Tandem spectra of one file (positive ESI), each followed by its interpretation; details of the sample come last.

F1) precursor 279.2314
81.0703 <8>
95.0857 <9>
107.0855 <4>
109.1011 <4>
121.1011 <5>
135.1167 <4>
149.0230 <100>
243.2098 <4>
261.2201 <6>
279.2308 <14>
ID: The ion is C18H31O2+. Possibly formed in the source. Some main peaks are unassigned, so the spectrum may be mixed. The spectrum may be mixed. Elutes at 20.4 min. CE 25.

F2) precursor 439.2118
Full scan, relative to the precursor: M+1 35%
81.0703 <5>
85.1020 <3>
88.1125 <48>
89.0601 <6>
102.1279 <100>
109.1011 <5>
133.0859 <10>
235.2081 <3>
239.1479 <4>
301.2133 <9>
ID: Low-mass fragments fit 102.1279 C6H16N+, 89.0601 C4H9O2+, 88.1125 C5H14N+. Formula: undetermined. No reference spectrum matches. Elutes at 20.1 min. CE 25.

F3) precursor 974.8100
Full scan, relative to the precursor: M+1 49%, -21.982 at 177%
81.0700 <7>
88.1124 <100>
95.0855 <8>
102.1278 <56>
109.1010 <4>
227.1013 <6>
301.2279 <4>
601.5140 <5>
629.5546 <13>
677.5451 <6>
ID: Ion formula probably C61H109NNaO6+. This ion alone may not settle the call. Elutes at 20.1 min. CE 25.
Peaks: 629.5546: C42H72NNaO+•; 109.1010: C8H13+; 102.1278: C6H16N+; 95.0855: C7H11+; 88.1124: C5H14N+; 81.0700: C6H9+

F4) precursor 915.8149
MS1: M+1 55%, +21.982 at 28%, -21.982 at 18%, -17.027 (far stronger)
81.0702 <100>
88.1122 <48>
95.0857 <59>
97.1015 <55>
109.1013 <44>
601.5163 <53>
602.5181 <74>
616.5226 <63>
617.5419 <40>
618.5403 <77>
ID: Low-mass fragments fit 109.1013 C8H13+, 97.1015 C7H13+, 95.0857 C7H11+, 88.1122 C5H14N+, 81.0702 C6H9+. Formula: undetermined. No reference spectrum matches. Elutes at 20.5 min. CE 25.

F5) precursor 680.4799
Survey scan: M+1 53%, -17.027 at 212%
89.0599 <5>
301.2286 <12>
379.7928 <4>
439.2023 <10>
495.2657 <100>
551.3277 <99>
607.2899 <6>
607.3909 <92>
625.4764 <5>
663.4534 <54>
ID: Likely Tris(2,4-di-tert-butylphenyl)phosphate, CC(C)(C)c1ccc(OP(=O)(Oc2ccc(C(C)(C)C)cc2C(C)(C)C)Oc2ccc(C(C)(C)C)cc2C(C)(C)C)c(C(C)(C)C)c1 or a close isomer (C42H63O4P, [M+NH4]+). Class: Organic phosphoric acids and derivatives. Elutes at 20.3 min. CE 25.
Candidates for C42H63O4P [M+NH4]+, with the chance of each: Tris(2,4-di-tert-butylphenyl)phosphate, CC(C)(C)c1ccc(OP(=O)(Oc2ccc(C(C)(C)C)cc2C(C)(C)C)Oc2ccc(C(C)(C)C)cc2C(C)(C)C)c(C(C)(C)C)c1: 0.36; tris(3,5-ditert-butylphenyl) phosphate, CC(C)(C)c1cc(OP(=O)(Oc2cc(C(C)(C)C)cc(C(C)(C)C)c2)Oc2cc(C(C)(C)C)cc(C(C)(C)C)c2)cc(C(C)(C)C)c1: 0.04; other: 0.60
Peaks: 663.4534: C42H64O4P+ (loss of NH3); 625.4764: C40H66O3P+ (loss of C2HNO); 607.3909: C38H56O4P+ (loss of C4H11N); 551.3277: C34H48O4P+ (loss of C8H19N); 495.2657: C30H40O4P+ (loss of C12H27N); 439.2023: C26H32O4P+

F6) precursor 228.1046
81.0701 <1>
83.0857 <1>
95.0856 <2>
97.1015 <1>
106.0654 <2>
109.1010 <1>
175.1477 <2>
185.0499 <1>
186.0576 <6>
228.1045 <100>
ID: Mass differences fit C3H6 to 186.0576. Low-mass fragments fit 109.1010 C8H13+, 106.0654 C7H8N+, 97.1015 C7H13+, 95.0856 C7H11+, 83.0857 C6H11+, 81.0701 C6H9+. Formula: undetermined. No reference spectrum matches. The spectrum may be mixed. Elutes at 20.3 min. CE 25.

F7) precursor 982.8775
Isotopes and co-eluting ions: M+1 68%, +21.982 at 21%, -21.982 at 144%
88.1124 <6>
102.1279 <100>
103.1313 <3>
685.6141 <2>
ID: Ion formula probably C61H117NNaO6+. This ion alone may not settle the call. Elutes at 19.9 min. CE 25.
Peaks: 102.1279: C6H16N+; 88.1124: C5H14N+

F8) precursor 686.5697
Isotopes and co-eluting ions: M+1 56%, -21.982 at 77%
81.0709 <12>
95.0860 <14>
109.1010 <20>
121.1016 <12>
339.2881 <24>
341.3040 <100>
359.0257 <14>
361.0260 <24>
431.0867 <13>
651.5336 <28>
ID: The ion is C43H76NO5+. Elutes at 20.5 min. CE 25.

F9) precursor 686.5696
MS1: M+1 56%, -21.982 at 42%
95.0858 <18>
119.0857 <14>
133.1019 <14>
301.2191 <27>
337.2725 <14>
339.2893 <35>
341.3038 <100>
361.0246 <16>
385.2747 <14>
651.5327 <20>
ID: The ion is C43H76NO5+. Elutes at 20.1 min. CE 25.

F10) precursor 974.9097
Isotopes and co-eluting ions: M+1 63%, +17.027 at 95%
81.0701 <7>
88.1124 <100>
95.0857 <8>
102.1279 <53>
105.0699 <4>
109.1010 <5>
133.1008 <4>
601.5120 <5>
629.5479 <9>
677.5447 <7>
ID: Ion formula probably C62H120NO6+. Class: Glycerolipids. Elutes at 20.1 min. CE 25.
Peaks: 133.1008: C10H13+; 109.1010: C8H13+; 105.0699: C8H9+; 95.0857: C7H11+; 81.0701: C6H9+

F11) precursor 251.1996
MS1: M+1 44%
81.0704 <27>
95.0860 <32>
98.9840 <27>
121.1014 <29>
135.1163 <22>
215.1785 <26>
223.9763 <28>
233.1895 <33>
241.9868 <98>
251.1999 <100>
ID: Mass differences fit H2O to 233.1895, 2 H2O to 215.1785. Low-mass fragments fit 121.1014 C9H13+, 95.0860 C7H11+, 81.0704 C6H9+. Formula: undetermined. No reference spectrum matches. Elutes at 20.0 min. CE 25.

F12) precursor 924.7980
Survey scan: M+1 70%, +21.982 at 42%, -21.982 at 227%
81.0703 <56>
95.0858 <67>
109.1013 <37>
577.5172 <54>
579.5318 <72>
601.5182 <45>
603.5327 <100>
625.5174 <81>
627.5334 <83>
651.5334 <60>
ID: The ion is C59H106NO6+. Class: Glycerolipids. Elutes at 20.4 min. CE 25.
Peaks: 651.5334: C43H71O4+; 627.5334: C41H71O4+; 625.5174: C41H69O4+; 601.5182: C39H69O4+; 109.1013: C8H13+; 95.0858: C7H11+; 81.0703: C6H9+

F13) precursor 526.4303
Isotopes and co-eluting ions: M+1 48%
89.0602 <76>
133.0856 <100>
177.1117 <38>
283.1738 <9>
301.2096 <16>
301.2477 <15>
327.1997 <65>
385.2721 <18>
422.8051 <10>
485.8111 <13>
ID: Ion formula probably C27H60NO8+. The call may need more than this one scan. Elutes at 19.7 min. CE 25.
Candidates for C27H56O8 [M+NH4]+, with the chance of each: CCCCCCCCCCCCCOCCOCCOCCOCCOCCOCCOCCO: 0.13; CC(C)CCCCCCCCCCOCCOCCOCCOCCOCCOCCOCCO: 0.10; other: 0.77

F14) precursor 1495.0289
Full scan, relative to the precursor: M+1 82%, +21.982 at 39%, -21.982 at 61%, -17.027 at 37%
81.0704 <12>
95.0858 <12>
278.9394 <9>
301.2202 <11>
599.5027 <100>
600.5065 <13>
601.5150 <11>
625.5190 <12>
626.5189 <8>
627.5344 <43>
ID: Ion formula probably C83H150NO17P2+. Some main peaks are unassigned, so the spectrum may be mixed. Elutes at 20.5 min. CE 25.

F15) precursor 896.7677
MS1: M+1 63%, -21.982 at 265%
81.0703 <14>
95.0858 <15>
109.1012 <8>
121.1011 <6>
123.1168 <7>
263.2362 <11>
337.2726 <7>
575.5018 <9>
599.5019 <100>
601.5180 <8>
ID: Ion formula probably C57H102NO6+. Elutes at 19.8 min. CE 25.
Peaks: 601.5180: C39H69O4+; 599.5019: C39H67O4+; 575.5018: C37H67O4+; 263.2362: C18H31O+; 123.1168: C9H15+; 121.1011: C9H13+; 109.1012: C8H13+; 95.0858: C7H11+; 81.0703: C6H9+

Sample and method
Source: Mus musculus
Mass spectrometer: Thermo Q Exactive Plus Orbitrap
This injection: material: liver; treatment: 24 h fasting, no NAC; genotype: wild type; method: positive mode, reversed phase C18; chromatography: Reversed phase; ACQUITY UPLC CSH C18 (100 x 2.1mm,1.7um)
Title: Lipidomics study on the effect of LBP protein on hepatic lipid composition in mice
